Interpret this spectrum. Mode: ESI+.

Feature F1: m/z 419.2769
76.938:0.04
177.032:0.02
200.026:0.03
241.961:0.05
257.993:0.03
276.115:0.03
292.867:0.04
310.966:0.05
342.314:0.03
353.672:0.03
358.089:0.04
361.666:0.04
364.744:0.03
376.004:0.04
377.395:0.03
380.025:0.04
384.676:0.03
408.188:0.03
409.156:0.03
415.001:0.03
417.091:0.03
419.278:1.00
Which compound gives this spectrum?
Best ion formula, uncertain: C23H40NaO5+. Another ion of the same compound would help confirm this. tR 5.0 min.

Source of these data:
Sample origin: Mus musculus
Instrument: maXis
Preparation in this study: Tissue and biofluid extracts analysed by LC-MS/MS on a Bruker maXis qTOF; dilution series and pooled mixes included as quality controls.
Treatment: poly I:C, Streptococcus
Material: fluid
Title: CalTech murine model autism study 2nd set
